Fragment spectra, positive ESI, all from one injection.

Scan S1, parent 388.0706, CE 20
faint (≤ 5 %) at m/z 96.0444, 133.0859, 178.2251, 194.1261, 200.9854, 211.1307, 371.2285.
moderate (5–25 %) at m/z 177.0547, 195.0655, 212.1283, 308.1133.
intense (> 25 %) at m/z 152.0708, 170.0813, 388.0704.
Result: Precursor loses SO3 to 308.1133. By mass alone: 170.0813 C8H12NO3+, 152.0708 C8H10NO2+, 133.0859 C6H13O3+, 96.0444 C5H6NO+. Candidate ion formulas, none certain: C15H18NO9S+ (71% of fragment height).

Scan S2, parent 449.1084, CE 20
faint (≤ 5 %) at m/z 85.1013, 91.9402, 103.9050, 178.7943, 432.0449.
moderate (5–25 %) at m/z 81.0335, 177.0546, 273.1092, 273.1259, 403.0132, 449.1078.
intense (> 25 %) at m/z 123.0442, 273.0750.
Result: Composition C21H21O11+; not identified further. This scan alone may not settle the call.

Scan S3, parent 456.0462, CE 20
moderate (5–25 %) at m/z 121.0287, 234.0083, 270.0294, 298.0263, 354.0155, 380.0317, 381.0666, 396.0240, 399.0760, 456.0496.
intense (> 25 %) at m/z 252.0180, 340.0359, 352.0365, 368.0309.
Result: Unassigned.

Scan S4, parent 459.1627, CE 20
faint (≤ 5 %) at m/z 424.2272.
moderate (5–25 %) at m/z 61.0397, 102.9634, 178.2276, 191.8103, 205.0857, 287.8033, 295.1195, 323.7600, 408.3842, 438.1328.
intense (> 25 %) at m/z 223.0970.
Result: Unknown.

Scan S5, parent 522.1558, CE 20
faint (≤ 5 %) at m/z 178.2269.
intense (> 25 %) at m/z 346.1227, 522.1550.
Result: Tentative composition C23H28N3O9S+. This scan alone may not settle the call. (p = 0.68).
Peak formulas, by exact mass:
  346.1227 C17H20N3O3S+
  522.1550 precursor

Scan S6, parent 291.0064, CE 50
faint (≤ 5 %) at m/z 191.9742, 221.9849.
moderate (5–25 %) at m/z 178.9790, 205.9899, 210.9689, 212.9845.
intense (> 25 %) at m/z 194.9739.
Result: Reads as inorganic or metal-containing ion. (p = 0.80).

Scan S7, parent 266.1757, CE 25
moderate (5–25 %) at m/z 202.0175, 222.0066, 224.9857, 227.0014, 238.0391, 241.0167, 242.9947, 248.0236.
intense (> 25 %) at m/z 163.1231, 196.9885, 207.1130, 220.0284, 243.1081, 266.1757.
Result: Unknown.

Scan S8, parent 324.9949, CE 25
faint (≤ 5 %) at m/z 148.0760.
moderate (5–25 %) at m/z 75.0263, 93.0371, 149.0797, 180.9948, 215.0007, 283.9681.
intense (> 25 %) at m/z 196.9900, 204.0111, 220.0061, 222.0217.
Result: Candidate ion formulas, none certain: C12H9N2O5S2+ (68% of fragment height). The first would be C12H8N2O5S2 as [M+H]+. If C12H9N2O5S2+: peaks explained: 283.9681 C10H6NO5S2+, 222.0217 C10H8NO3S+, 220.0061 C10H6NO3S+, 215.0007 C8H7O5S+, 204.0111 C10H6NO2S+, 196.9900 C8H5O4S+, 180.9948 C8H5O3S+.

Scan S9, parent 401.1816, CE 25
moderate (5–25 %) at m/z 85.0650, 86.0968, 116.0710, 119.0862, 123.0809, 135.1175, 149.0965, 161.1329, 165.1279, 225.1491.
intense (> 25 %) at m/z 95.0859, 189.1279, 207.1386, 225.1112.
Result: Precursor loses C6H8O6 to 225.1491. By mass alone: 165.1279 C11H17O+, 161.1329 C12H17+, 149.0965 C10H13O+, 135.1175 C10H15+, 123.0809 C8H11O+, 119.0862 C9H11+, 116.0710 C5H10NO2+, 95.0859 C7H11+, 86.0968 C5H12N+, 85.0650 C5H9O+. Commonly read as 86.0968 (leucine or isoleucine immonium), though other structures fit.

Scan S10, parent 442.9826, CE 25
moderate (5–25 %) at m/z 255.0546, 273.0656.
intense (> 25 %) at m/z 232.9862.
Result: Candidate ion formulas, none certain: C10H13N4O10P2S+ (51% of fragment height). The first would be C10H12N4O10P2S as [M+H]+. If C10H13N4O10P2S+: fragments: 273.0656 C9H13N4O4S+, 255.0546 C9H11N4O3S+.

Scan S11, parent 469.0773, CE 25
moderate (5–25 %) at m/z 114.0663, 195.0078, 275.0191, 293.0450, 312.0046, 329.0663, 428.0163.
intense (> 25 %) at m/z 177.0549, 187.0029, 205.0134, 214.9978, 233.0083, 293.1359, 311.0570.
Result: Tentative composition C23H17O11+. (p = 0.84).
Peak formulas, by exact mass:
  177.0549 C10H9O3+
  275.0191 C13H7O7+
  293.0450 C17H9O5+
  329.0663 C17H13O7+

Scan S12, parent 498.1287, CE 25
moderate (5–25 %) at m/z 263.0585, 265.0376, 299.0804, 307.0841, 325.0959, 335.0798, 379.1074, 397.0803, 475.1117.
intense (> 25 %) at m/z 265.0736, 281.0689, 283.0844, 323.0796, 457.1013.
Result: Reads as iron adduct ion (FeC17H32NO12+). (p = 0.77).

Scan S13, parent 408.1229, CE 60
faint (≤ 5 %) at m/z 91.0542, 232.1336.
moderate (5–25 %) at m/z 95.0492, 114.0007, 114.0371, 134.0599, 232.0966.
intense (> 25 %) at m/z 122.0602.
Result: Ion C18H22N3O6S+, likely [M+H]+ of C18H21N3O6S; structure open. Likely class: Peptidomimetics. This scan alone may not settle the call. (p = 0.92).
Peak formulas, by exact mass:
  91.0542 C7H7+
  95.0492 C6H7O+
  114.0007 C4H4NOS+
  114.0371 C5H8NS+
  122.0602 C7H8NO+
  134.0599 C8H8NO+
  232.0966 C13H14NO3+
  232.1336 C14H18NO2+

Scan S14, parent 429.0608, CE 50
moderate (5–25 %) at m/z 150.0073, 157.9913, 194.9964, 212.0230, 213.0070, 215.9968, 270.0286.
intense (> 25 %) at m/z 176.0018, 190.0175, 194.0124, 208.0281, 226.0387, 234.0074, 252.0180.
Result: Reads as calcium adduct ion (CaC18H17N2O8+). (p = 0.67).

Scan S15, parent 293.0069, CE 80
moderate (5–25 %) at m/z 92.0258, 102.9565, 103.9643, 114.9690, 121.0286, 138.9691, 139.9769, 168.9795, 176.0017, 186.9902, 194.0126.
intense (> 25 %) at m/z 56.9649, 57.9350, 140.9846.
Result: Reads as inorganic or metal-containing ion. (p = 0.65).

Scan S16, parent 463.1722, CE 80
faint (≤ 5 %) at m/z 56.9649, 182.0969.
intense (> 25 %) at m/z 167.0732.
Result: Candidate ion formulas, none certain: C22H27N2O9+ (69% of fragment height).

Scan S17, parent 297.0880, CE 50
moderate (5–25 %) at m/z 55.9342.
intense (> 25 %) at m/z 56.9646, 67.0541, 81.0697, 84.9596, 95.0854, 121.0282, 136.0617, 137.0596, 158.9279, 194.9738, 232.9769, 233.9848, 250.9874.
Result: Ion C11H18N2NaO4S+, likely [M+Na]+ of C11H18N2O4S; structure open. This scan alone may not settle the call. (p = 0.92).
Peak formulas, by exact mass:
  67.0541 C5H7+
  81.0697 C6H9+
  95.0854 C7H11+
  121.0282 C7H5O2+
  137.0596 C8H9O2+
Structure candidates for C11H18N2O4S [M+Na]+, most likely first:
  CSCCC(NC=O)C(=O)N1CCCC1C(=O)O (in silico) (0.20)
  not listed (0.80)

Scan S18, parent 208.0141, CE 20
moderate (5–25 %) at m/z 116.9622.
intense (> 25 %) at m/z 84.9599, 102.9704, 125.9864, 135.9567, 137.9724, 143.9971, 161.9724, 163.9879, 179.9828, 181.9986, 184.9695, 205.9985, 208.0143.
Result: Reads as inorganic or metal-containing ion. (p = 0.80).

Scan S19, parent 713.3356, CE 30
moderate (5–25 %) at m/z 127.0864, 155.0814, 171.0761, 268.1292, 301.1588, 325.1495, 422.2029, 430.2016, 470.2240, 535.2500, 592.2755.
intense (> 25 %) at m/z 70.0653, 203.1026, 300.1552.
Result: By mass alone: 155.0814 C7H11N2O2+, 127.0864 C6H11N2O+, 70.0653 C4H8N+. Commonly read as 70.0653 (proline immonium), though other structures fit. Candidate ion formulas, none certain: C31H49N6O13+ (91% of fragment height).

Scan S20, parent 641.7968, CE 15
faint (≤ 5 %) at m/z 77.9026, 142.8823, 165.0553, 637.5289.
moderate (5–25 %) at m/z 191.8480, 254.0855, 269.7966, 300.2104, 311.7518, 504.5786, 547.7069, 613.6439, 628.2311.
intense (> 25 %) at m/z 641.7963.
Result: Reads as inorganic or metal-containing ion. (p = 0.65).

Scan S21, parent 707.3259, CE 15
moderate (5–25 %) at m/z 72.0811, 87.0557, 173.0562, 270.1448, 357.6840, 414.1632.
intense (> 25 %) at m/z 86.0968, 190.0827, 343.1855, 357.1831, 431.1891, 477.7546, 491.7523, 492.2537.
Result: By mass alone: 173.0562 C6H9N2O4+, 87.0557 C3H7N2O+, 86.0968 C5H12N+, 72.0811 C4H10N+. Commonly read as 86.0968 (leucine or isoleucine immonium), though other structures fit.

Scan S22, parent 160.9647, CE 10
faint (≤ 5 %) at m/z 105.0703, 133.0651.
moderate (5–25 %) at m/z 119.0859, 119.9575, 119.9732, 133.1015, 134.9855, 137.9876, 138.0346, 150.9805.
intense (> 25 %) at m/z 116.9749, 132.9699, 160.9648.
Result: Reads as inorganic or metal-containing ion. (p = 0.80).

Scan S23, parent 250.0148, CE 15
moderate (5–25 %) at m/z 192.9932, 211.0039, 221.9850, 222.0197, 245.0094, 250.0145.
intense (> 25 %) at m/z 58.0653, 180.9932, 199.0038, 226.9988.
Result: Precursor loses CO to 222.0197.

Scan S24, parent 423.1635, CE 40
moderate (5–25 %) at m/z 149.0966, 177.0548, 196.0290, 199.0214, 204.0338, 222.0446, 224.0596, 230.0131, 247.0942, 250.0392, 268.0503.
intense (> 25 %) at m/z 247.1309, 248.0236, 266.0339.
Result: Ion C19H28NaO9+, likely [M+Na]+ of C19H28O9; structure open. (p = 0.88).
Peak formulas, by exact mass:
  149.0966 C10H13O+
  177.0548 C10H9O3+
  199.0214 C6H8NaO6+
  247.0942 C12H16NaO4+
  247.1309 C13H20NaO3+

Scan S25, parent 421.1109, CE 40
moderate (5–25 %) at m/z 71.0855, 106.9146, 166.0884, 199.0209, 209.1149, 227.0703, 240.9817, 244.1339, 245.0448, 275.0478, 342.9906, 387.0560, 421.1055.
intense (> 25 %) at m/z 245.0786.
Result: Ion C18H22NaO10+, likely [M+Na]+ of C18H22O10; structure open. (p = 0.80).
Peak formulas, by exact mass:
  71.0855 C5H11+
  199.0209 C6H8NaO6+
  209.1149 C10H18NaO3+
  227.0703 C14H11O3+
  245.0448 C13H9O5+
  245.0786 C12H14NaO4+

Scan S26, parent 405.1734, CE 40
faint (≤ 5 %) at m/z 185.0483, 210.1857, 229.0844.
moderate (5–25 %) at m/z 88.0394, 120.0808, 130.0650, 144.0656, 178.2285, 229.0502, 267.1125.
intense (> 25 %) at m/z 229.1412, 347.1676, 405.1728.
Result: Precursor loses C6H8O6 to 229.1412. By mass alone: 144.0656 C6H10NO3+, 130.0650 C9H8N+, 120.0808 C8H10N+, 88.0394 C3H6NO2+.

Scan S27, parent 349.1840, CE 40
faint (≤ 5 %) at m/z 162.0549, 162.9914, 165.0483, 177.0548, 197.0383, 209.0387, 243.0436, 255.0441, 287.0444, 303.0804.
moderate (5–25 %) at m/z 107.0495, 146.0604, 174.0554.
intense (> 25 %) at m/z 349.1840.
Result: Tentative composition C14H30NaO8+. Another ion of the same compound would help confirm this.

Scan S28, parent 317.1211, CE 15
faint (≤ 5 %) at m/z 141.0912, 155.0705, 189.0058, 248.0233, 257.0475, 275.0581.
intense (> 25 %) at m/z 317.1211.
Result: Composition C12H22NaO8+; not identified further. This scan alone may not settle the call.

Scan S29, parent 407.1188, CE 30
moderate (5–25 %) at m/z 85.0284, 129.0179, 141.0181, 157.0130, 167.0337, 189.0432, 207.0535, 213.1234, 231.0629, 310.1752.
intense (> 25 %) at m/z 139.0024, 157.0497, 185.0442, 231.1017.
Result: Ion C16H23O12+, likely [M+H]+ of C16H22O12; structure open. (p = 0.79).
Peak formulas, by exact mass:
  85.0284 C4H5O2+
  129.0179 C5H5O4+
  141.0181 C6H5O4+
  157.0130 C6H5O5+
  157.0497 C7H9O4+
  167.0337 C8H7O4+
  185.0442 C8H9O5+
  231.1017 C14H15O3+

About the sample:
Study organism: Homo sapiens
Study: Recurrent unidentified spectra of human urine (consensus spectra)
